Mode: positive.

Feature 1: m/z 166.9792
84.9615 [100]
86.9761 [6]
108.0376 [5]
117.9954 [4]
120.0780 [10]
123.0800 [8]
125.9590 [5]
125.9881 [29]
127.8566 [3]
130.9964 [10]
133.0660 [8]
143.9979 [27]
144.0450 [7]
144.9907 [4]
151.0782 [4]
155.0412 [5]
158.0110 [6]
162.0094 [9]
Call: Probably not a sample metabolite as such: iron adduct ion, FeC3H10NOCl+. Elutes at 6.8 min.

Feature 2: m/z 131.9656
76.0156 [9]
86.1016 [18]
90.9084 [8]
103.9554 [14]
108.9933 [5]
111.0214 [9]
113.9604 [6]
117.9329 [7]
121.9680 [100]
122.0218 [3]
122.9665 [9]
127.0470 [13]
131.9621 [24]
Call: Likely inorganic or metal-containing ion. Elutes at 7.0 min.

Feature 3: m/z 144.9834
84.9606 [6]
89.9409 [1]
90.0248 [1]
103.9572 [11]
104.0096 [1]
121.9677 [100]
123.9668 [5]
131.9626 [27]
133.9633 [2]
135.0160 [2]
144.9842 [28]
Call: Likely inorganic or metal-containing ion. This scan alone may not settle the call. Elutes at 7.0 min.

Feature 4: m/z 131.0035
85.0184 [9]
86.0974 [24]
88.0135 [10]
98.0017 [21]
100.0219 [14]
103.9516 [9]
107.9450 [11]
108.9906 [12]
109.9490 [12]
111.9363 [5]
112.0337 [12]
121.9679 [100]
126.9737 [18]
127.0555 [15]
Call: Likely inorganic or metal-containing ion. This scan alone may not settle the call. Elutes at 6.5 min.

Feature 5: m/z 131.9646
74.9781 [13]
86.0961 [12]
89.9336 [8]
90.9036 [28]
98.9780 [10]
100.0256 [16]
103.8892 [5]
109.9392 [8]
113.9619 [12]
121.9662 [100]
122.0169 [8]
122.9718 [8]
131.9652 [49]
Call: Likely inorganic or metal-containing ion. This scan alone may not settle the call. Elutes at 6.6 min.

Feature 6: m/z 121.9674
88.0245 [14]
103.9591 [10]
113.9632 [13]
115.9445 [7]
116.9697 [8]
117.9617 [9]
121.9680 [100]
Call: Likely inorganic or metal-containing ion. Elutes at 6.6 min.

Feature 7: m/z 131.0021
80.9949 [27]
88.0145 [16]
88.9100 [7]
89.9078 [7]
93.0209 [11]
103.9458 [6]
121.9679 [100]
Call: Likely inorganic or metal-containing ion. Elutes at 6.5 min.

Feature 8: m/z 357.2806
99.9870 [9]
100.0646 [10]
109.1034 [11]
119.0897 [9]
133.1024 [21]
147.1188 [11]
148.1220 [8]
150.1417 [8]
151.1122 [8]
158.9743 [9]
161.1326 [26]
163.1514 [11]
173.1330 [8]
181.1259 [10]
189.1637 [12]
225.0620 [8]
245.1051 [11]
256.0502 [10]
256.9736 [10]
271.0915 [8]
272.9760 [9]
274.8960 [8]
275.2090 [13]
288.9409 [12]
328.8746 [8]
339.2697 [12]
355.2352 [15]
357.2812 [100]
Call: Tentative composition C24H37O2+. Elutes at 6.9 min.

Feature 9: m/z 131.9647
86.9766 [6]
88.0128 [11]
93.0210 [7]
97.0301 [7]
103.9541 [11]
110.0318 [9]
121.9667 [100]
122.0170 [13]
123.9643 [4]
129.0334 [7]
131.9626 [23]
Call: Likely inorganic or metal-containing ion. Elutes at 6.9 min.

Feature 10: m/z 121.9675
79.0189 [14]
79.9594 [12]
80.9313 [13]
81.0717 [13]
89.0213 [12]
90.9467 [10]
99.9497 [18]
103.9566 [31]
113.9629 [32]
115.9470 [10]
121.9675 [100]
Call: Likely inorganic or metal-containing ion. Elutes at 6.6 min.

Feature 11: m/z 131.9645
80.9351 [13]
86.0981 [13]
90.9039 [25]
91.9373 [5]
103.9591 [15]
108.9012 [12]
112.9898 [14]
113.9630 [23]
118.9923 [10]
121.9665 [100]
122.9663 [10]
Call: Likely inorganic or metal-containing ion. Elutes at 6.6 min.

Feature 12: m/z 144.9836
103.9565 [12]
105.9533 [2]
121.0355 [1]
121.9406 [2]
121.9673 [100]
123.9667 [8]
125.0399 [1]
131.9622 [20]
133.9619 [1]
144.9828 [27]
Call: Tentative composition C5H2N2NaS+. The call may need more than this one scan. Some main peaks are unassigned, so the spectrum may be mixed. Elutes at 7.0 min.

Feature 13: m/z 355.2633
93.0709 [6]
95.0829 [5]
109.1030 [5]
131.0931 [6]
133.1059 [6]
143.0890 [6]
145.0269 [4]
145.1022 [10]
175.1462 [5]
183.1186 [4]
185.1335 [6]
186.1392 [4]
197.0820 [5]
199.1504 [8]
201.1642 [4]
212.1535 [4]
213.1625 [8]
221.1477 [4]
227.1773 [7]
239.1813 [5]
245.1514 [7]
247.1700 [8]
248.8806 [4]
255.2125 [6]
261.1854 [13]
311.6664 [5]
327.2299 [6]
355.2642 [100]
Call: Ion formula C24H35O2+; adduct and structure open. Elutes at 6.7 min.

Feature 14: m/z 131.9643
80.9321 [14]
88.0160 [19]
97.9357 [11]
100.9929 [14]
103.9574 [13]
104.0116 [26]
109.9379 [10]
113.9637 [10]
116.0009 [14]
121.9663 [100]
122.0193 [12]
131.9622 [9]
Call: Likely inorganic or metal-containing ion. This scan alone may not settle the call. Elutes at 6.5 min.

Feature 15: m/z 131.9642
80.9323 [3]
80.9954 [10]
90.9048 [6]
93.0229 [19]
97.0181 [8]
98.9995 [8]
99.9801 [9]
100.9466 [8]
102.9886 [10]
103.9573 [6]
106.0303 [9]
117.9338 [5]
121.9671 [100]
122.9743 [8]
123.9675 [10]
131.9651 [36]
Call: Likely inorganic or metal-containing ion. Elutes at 6.6 min.

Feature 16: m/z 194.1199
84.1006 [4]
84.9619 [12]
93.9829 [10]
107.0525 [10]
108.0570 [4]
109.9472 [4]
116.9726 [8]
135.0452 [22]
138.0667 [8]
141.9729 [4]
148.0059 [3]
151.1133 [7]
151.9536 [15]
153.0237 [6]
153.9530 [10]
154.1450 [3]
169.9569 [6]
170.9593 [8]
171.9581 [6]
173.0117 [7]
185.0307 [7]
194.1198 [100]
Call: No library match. No formula scored well. Elutes at 7.0 min.

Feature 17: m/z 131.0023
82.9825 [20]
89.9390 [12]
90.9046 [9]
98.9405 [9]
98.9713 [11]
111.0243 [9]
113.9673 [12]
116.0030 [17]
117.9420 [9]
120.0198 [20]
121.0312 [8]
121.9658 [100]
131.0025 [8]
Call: Likely inorganic or metal-containing ion. Elutes at 6.9 min.

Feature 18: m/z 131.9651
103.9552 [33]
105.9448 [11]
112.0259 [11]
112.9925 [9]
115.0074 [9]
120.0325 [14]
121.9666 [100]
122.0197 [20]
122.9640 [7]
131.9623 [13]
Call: Likely inorganic or metal-containing ion. Elutes at 6.9 min.

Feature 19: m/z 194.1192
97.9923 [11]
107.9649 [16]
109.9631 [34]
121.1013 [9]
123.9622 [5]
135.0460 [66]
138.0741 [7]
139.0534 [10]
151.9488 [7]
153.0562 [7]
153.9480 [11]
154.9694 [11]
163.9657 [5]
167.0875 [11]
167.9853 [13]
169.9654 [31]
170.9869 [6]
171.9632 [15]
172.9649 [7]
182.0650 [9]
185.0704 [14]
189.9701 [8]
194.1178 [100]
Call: Tentative composition C11H16NO2+. This scan alone may not settle the call. Elutes at 7.0 min.

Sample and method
Organism: Mus musculus
Mass spectrometer: maXis 4G
Preparation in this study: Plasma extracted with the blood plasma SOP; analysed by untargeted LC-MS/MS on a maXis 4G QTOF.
Group: specific-pathogen-free mouse
Study: Nobel twin study blood plasma
Keywords: blood, serum, twins, NAFLD, Cirrhosis
